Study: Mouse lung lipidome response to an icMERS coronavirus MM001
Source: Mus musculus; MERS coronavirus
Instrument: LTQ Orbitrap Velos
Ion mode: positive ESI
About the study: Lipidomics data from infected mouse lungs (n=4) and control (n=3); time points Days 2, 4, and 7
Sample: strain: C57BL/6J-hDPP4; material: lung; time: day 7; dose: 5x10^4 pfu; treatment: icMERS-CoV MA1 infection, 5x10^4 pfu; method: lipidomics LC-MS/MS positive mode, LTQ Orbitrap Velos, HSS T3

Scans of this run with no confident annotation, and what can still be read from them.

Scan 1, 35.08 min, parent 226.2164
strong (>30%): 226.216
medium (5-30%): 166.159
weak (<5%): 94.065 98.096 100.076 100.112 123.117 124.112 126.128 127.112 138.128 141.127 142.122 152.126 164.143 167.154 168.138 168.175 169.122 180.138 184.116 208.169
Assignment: C14H28NO+; most likely C14H27NO as [M+H]+. No structure assigned.
Peak assignments: m/z 226.216 C14H28NO+ (precursor) | m/z 168.175 C11H22N+ loss of C3H6O | m/z 168.138 C10H18NO+ loss of C4H10 | m/z 166.159 C11H20N+ loss of C3H8O | m/z 164.143 C11H18N+ loss of C3H10O | m/z 142.122 C8H16NO+ loss of C6H12 | m/z 141.127 C9H17O+ loss of C5H11N | m/z 138.128 C9H16N+ loss of C5H12O | m/z 127.112 C8H15O+ loss of C6H13N | m/z 126.128 C8H16N+ | m/z 124.112 C8H14N+ | m/z 123.117 C9H15+ | m/z 100.112 C6H14N+ | m/z 100.076 C5H10NO+ | m/z 98.096 C6H12N+ | m/z 94.065 C6H8N+

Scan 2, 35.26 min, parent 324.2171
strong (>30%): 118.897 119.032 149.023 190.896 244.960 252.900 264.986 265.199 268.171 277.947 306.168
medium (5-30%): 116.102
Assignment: Tentative composition C18H30NO4+.

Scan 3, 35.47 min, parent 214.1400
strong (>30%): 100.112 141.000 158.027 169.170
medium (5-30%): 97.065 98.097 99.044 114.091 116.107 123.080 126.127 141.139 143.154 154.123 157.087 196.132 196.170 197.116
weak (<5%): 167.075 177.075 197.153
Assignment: Fragments with one fitting formula: 100.112 C6H14N+. No confident formula. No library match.

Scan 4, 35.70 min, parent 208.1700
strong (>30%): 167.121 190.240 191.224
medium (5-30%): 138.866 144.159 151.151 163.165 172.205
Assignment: The ion is C13H22NO+. A better scan would help confirm this. Some main peaks are unassigned, so the spectrum may be mixed.

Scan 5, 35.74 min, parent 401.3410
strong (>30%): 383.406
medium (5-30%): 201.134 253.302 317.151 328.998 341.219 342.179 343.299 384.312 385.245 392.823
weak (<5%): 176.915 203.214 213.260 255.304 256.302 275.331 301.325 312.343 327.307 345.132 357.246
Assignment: The ion is C27H45O2+. A better scan would help confirm this. Some main peaks are unassigned, so the spectrum may be mixed.

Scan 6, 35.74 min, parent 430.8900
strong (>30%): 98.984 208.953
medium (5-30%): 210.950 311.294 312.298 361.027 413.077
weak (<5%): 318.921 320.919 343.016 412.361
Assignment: Reads as inorganic or metal-containing ion.

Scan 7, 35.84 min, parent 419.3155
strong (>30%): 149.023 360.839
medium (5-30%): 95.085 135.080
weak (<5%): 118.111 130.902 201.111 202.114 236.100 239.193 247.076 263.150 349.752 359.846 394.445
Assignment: Tentative composition C26H43O4+. A better scan would help confirm this. Some main peaks are unassigned, so the spectrum may be mixed.

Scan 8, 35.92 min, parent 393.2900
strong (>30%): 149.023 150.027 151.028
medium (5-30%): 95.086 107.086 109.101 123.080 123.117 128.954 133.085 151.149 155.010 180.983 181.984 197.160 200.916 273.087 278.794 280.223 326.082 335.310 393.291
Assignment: Fragments with one fitting formula: 151.149 C11H19+, 123.117 C9H15+, 109.101 C8H13+, 107.086 C8H11+, 95.086 C7H11+. No confident formula. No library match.

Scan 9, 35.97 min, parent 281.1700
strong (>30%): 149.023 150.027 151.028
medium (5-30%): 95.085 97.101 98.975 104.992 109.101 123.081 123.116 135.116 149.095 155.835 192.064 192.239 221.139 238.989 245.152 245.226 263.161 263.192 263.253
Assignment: Losses from the precursor: H2O to 263.161. Fragments with one fitting formula: 123.116 C9H15+, 123.081 C8H11O+, 109.101 C8H13+, 95.085 C7H11+. No confident formula. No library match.

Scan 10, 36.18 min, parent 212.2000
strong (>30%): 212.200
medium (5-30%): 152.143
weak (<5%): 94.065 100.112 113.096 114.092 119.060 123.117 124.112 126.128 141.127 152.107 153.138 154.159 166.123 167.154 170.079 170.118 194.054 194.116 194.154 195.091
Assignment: Tentative composition C13H26NO+.
Peak assignments: m/z 212.200 C13H26NO+ (precursor) | m/z 154.159 C10H20N+ loss of C3H6O | m/z 152.143 C10H18N+ loss of C3H8O | m/z 141.127 C9H17O+ loss of C4H9N | m/z 126.128 C8H16N+ loss of C5H10O | m/z 124.112 C8H14N+ loss of C5H12O | m/z 123.117 C9H15+ loss of C4H11NO | m/z 114.092 C6H12NO+ loss of C7H14 | m/z 113.096 C7H13O+ loss of C6H13N | m/z 100.112 C6H14N+ | m/z 94.065 C6H8N+

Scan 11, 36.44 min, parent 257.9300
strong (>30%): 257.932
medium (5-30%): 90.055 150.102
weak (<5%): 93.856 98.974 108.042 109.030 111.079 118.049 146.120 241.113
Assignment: No confident formula. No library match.

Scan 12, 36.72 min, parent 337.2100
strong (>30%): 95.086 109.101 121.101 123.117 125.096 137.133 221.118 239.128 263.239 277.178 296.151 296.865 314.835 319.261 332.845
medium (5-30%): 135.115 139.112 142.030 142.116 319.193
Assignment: Fragments with one fitting formula: 137.133 C10H17+, 123.117 C9H15+, 121.101 C9H13+, 109.101 C8H13+, 95.086 C7H11+. No confident formula. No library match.

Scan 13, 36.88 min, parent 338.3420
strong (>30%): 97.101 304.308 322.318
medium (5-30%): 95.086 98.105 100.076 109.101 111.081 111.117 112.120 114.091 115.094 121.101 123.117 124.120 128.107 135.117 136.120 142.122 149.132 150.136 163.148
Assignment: The ion is C22H44NO+.
Peak assignments: m/z 163.148 C12H19+ | m/z 149.132 C11H17+ | m/z 142.122 C8H16NO+ | m/z 135.117 C10H15+ | m/z 128.107 C7H14NO+ | m/z 123.117 C9H15+ | m/z 121.101 C9H13+ | m/z 114.091 C6H12NO+ | m/z 111.117 C8H15+ | m/z 111.081 C7H11O+ | m/z 109.101 C8H13+ | m/z 100.076 C5H10NO+ | m/z 97.101 C7H13+ | m/z 95.086 C7H11+

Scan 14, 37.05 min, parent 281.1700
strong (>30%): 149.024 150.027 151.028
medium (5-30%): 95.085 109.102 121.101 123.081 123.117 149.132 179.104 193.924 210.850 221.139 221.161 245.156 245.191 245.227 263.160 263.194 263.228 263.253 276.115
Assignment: Losses from the precursor: H2O to 263.160. Fragments with one fitting formula: 123.117 C9H15+, 123.081 C8H11O+, 121.101 C9H13+, 109.102 C8H13+. No confident formula. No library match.

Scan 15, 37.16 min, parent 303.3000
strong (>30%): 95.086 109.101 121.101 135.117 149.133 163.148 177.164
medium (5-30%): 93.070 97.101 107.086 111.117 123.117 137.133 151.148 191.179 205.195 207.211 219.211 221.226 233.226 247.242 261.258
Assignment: Fragments with one fitting formula: 97.101 C7H13+, 95.086 C7H11+, 93.070 C7H9+. Candidate ion formulas, none certain: C17H39N2O2+ (score 0.12, explains 70%). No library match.

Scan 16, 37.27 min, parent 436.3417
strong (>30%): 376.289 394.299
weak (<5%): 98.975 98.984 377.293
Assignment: Tentative composition C26H46NO4+. A better scan would help confirm this.

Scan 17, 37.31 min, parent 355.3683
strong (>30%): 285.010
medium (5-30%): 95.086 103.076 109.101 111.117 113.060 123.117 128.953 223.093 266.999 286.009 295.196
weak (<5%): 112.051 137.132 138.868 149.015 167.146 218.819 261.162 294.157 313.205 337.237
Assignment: Reads as siloxane background ion.

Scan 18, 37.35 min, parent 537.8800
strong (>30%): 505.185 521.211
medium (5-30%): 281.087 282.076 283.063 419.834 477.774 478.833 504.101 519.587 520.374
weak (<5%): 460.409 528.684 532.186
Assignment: Reads as inorganic or metal-containing ion. A better scan would help confirm this.

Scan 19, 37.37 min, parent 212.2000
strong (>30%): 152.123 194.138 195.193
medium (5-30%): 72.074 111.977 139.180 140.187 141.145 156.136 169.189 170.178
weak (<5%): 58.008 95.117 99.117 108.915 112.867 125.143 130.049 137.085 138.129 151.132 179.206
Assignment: Tentative composition C13H26NO+. A better scan would help confirm this. Some main peaks are unassigned, so the spectrum may be mixed.

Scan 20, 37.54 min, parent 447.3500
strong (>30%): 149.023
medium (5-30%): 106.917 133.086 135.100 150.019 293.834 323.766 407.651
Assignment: Candidate ion formulas, none certain: C25H51O4S+ (score 0.08, explains 47%). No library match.

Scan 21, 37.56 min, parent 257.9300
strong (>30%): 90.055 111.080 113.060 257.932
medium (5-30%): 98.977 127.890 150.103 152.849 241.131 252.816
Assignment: No confident formula. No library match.

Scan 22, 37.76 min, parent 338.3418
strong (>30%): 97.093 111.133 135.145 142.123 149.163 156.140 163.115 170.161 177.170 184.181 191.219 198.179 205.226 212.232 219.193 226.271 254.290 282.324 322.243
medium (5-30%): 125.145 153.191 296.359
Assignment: Tentative composition C22H44NO+. Some main peaks are unassigned, so the spectrum may be mixed.
